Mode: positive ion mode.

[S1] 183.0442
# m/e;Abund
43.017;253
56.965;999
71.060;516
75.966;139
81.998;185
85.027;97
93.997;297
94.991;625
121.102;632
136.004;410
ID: By mass alone: 71.060 C3H7N2+, 43.017 C2H3O+. Formula: undetermined. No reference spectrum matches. Observed at 63.7 min.

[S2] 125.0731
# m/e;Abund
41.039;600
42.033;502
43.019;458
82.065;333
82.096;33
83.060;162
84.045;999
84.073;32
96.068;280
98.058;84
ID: Tentative composition C6H9N2O+. Estimated probability 0.67. Observed at 68.0 min.
Assigned peaks: 84.045 = C4H6NO+ loss of C2H3N | 83.060 = C4H7N2+ loss of C2H2O | 82.065 = C5H8N+ loss of HNCO | 42.033 = C2H4N+ loss of C4H5NO | 41.039 = C3H5+ loss of C3H4N2O

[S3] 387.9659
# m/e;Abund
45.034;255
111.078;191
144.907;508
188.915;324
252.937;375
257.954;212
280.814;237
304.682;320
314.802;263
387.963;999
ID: Reads as inorganic or metal-containing ion. Estimated probability 0.65. Observed at 63.7 min.

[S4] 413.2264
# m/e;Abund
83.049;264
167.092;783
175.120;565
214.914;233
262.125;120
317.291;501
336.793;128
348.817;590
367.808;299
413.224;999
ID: By mass alone: 167.092 C7H11N4O+, 83.049 C5H7O+. Formula: undetermined. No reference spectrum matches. Observed at 67.7 min.

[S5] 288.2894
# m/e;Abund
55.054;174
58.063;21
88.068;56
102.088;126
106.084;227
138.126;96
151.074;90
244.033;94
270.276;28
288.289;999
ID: Tentative composition C17H38NO2+. Observed at 65.1 min.

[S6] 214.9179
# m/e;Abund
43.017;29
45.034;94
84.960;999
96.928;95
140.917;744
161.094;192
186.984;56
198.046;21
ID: Reads as inorganic or metal-containing ion. Estimated probability 0.80. Observed at 66.1 min.

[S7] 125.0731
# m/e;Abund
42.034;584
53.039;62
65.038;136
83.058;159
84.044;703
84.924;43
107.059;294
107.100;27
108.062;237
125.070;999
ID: By mass alone: 42.034 C2H4N+. Formula: undetermined. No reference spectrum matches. Observed at 65.8 min.

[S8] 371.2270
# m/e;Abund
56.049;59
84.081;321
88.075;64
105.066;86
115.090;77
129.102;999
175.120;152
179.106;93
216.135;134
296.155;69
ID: By mass alone: 129.102 C6H13N2O+, 84.081 C5H10N+, 56.049 C3H6N+. Often a marker: 84.081 (lysine or pipecolate immonium); isomers are possible. Formula: undetermined. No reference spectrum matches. Observed at 66.6 min.

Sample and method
Organism: Homo sapiens
MS platform: 6545 Q-TOF LC/MS
Dose: 10 uL injection
Dataset: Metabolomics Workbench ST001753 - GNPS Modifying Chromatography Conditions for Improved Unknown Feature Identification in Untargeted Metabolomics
Tags: GNPS
Repository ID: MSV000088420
